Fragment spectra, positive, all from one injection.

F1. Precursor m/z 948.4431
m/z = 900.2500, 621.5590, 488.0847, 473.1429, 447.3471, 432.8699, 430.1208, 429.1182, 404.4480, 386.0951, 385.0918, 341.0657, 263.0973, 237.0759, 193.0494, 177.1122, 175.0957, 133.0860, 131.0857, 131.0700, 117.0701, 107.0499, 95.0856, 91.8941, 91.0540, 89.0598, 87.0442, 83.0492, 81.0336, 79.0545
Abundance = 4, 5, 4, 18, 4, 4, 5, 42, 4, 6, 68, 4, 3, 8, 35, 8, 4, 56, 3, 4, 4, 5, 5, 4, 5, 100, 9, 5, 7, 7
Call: C44H70NO21+; most likely C44H66O21 as [M+NH4]+. No structure assigned. A better scan would help confirm this. Estimated probability 0.72. Observed at 4.8 min.
Assigned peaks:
  473.1429 = C24H25O10+
  447.3471 = C28H47O4+
  429.1182 = C22H21O9+
  385.0918 = C20H17O8+
  341.0657 = C18H13O7+
  237.0759 = C12H13O5+
  193.0494 = C10H9O4+
  177.1122 = C8H17O4+
  117.0701 = C9H9+
  107.0499 = C7H7O+
  95.0856 = C7H11+
  91.0540 = C7H7+
  89.0598 = C4H9O2+
  87.0442 = C4H7O2+
  83.0492 = C5H7O+
  81.0336 = C5H5O+
  79.0545 = C6H7+

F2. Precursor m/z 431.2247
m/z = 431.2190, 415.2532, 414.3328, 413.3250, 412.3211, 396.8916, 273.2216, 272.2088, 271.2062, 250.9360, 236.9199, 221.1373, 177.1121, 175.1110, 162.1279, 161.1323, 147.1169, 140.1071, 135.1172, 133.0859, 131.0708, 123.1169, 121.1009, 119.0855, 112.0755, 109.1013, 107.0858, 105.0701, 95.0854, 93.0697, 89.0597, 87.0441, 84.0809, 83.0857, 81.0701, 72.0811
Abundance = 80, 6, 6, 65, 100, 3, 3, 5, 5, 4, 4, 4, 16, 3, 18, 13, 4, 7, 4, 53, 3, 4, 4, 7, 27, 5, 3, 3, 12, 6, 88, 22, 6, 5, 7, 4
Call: Low-mass fragments fit 162.1279 C11H16N+, 161.1323 C12H17+, 140.1071 C8H14NO+, 119.0855 C9H11+, 95.0854 C7H11+, 93.0697 C7H9+, 89.0597 C4H9O2+, 87.0441 C4H7O2+, 84.0809 C5H10N+, 81.0701 C6H9+. Often a marker: 89.0597 (polyethylene glycol unit); isomers are possible. Observed at 4.9 min.

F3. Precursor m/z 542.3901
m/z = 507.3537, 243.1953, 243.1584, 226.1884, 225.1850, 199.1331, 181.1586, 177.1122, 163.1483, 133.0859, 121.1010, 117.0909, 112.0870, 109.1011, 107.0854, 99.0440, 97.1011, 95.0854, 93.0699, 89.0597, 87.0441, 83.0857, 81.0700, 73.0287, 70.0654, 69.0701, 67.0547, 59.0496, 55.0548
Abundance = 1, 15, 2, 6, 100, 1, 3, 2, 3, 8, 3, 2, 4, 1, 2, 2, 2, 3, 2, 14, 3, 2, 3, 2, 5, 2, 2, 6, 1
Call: C26H56NO10+; most likely C26H52O10 as [M+NH4]+. No structure assigned. Estimated probability 0.87. Observed at 4.9 min.
Assigned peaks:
  243.1953 = C14H27O3+
  225.1850 = C14H25O2+
  89.0597 = C4H9O2+
  59.0496 = C3H7O+

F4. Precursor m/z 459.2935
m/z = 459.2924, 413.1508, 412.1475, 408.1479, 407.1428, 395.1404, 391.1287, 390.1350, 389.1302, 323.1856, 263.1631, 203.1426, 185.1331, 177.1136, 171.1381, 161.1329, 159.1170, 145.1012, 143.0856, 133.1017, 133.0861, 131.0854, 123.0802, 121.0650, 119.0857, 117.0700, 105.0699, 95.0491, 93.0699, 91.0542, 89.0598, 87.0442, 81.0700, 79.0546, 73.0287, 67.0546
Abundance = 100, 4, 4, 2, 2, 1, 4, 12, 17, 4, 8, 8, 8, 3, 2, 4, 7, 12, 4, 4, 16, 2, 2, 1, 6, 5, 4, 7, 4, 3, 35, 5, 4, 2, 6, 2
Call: Low-mass fragments fit 161.1329 C12H17+, 159.1170 C12H15+, 145.1012 C11H13+, 143.0856 C11H11+, 131.0854 C10H11+, 119.0857 C9H11+, 117.0700 C9H9+, 105.0699 C8H9+, 93.0699 C7H9+, 91.0542 C7H7+, 89.0598 C4H9O2+, 87.0442 C4H7O2+, 81.0700 C6H9+, 73.0287 C3H5O2+. Often a marker: 89.0598 (polyethylene glycol unit); isomers are possible. Observed at 4.9 min.

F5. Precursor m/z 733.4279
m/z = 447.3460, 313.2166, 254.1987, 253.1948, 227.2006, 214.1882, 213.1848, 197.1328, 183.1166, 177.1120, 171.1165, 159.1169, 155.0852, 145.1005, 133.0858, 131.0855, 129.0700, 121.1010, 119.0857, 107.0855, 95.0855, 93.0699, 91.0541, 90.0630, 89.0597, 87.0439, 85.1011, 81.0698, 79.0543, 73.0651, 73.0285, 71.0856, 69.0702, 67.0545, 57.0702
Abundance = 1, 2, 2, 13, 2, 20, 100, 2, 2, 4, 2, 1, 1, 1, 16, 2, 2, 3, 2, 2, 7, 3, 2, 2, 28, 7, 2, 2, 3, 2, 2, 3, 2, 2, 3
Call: Formula candidates: C37H66O12P+ (92% of fragment height). Low-mass fragments fit 95.0855 C7H11+, 89.0597 C4H9O2+, 87.0439 C4H7O2+. Often a marker: 89.0597 (polyethylene glycol unit); isomers are possible. Observed at 6.2 min.

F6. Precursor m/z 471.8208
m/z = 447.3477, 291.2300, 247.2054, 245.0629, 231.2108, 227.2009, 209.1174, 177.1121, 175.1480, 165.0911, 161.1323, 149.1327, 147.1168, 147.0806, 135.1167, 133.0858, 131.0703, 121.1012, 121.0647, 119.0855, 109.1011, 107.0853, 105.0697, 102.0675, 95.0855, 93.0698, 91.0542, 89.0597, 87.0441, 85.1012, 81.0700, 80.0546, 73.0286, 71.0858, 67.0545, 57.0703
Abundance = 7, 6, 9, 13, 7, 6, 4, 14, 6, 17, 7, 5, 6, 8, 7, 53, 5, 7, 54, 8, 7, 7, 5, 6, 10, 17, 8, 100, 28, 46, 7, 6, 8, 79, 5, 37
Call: Low-mass fragments fit 161.1323 C12H17+, 147.1168 C11H15+, 135.1167 C10H15+, 121.1012 C9H13+, 119.0855 C9H11+, 109.1011 C8H13+, 107.0853 C8H11+, 95.0855 C7H11+, 93.0698 C7H9+, 91.0542 C7H7+, 89.0597 C4H9O2+, 87.0441 C4H7O2+, 85.1012 C6H13+, 81.0700 C6H9+, 73.0286 C3H5O2+, 71.0858 C5H11+, 57.0703 C4H9+. Often a marker: 89.0597 (polyethylene glycol unit); isomers are possible. Observed at 6.6 min.

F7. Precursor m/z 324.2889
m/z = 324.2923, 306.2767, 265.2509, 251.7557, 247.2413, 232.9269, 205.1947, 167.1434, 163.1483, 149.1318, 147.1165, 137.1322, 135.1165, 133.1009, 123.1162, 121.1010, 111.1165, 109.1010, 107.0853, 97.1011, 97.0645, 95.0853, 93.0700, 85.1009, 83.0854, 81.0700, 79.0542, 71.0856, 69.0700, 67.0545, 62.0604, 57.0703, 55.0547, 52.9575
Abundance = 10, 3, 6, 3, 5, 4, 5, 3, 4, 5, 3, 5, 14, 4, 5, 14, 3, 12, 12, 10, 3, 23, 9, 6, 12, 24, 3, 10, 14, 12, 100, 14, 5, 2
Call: A weak lead: NAE 18:2, C20H37NO2, [M+H]+. Estimated probability 0.68. Observed at 6.9 min.
Assigned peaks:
  324.2923 = C20H38NO2+ (precursor)
  265.2509 = C18H33O+
  247.2413 = C18H31+
  205.1947 = C15H25+
  149.1318 = C11H17+
  137.1322 = C10H17+
  135.1165 = C10H15+
  123.1162 = C9H15+
  121.1010 = C9H13+
  109.1010 = C8H13+
  107.0853 = C8H11+
  97.1011 = C7H13+
  95.0853 = C7H11+
  93.0700 = C7H9+
  85.1009 = C6H13+
  83.0854 = C6H11+
  81.0700 = C6H9+
  71.0856 = C5H11+
  69.0700 = C5H9+
  67.0545 = C5H7+
  62.0604 = C2H8NO+
  57.0703 = C4H9+
  55.0547 = C4H7+

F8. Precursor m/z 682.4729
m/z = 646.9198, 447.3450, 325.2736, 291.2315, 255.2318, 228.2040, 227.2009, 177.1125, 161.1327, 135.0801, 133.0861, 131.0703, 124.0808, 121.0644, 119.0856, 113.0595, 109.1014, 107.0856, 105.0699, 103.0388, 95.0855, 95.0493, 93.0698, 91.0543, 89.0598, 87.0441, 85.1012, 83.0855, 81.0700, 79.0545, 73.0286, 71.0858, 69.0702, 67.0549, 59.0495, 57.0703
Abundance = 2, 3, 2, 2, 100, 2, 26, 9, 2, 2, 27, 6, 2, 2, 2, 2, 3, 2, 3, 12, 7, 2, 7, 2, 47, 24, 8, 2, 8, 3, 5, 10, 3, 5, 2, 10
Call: Ion formula probably C32H69NNaO12+. Another ion of the same compound would help confirm this. Estimated probability 0.76. Observed at 7.2 min.
Assigned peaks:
  255.2318 = C16H31O2+
  227.2009 = C14H27O2+
  177.1125 = C8H17O4+
  131.0703 = C6H11O3+
  103.0388 = C4H7O3+
  95.0855 = C7H11+
  93.0698 = C7H9+
  89.0598 = C4H9O2+
  87.0441 = C4H7O2+
  85.1012 = C6H13+
  81.0700 = C6H9+
  73.0286 = C3H5O2+
  71.0858 = C5H11+
  67.0549 = C5H7+
  57.0703 = C4H9+

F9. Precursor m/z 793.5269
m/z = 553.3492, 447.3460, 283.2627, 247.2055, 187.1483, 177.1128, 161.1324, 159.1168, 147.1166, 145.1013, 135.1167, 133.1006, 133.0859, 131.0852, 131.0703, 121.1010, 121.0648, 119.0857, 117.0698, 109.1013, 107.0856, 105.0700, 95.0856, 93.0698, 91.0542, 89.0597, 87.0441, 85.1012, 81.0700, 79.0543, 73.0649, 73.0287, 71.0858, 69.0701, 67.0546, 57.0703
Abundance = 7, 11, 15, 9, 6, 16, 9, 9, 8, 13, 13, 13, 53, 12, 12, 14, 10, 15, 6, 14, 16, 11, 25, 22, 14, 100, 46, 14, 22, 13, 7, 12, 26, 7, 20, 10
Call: C39H78NaO14+; most likely C39H78O14 as [M+Na]+. No structure assigned. Another ion of the same compound would help confirm this. Estimated probability 0.82. Observed at 7.5 min.
Assigned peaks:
  283.2627 = C18H35O2+
  247.2055 = C17H27O+
  187.1483 = C14H19+
  177.1128 = C8H17O4+
  161.1324 = C12H17+
  159.1168 = C12H15+
  147.1166 = C11H15+
  145.1013 = C11H13+
  135.1167 = C10H15+
  131.0852 = C10H11+
  131.0703 = C6H11O3+
  121.1010 = C9H13+
  121.0648 = C8H9O+
  119.0857 = C9H11+
  117.0698 = C9H9+
  109.1013 = C8H13+
  107.0856 = C8H11+
  105.0700 = C8H9+
  95.0856 = C7H11+
  93.0698 = C7H9+
  91.0542 = C7H7+
  89.0597 = C4H9O2+
  87.0441 = C4H7O2+
  85.1012 = C6H13+
  81.0700 = C6H9+
  79.0543 = C6H7+
  73.0649 = C4H9O+
  73.0287 = C3H5O2+
  71.0858 = C5H11+
  69.0701 = C5H9+
  67.0546 = C5H7+
  57.0703 = C4H9+

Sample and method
Organism or sample type: Homo sapiens
Instrument: Q Exactive
Study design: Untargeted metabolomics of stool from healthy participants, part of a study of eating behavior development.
Sample metadata: method: C18 RP-UHPLC, Q Exactive, positive mode; clinical group: healthy; material: stool; extract: ethanol-water (9:1)
Study: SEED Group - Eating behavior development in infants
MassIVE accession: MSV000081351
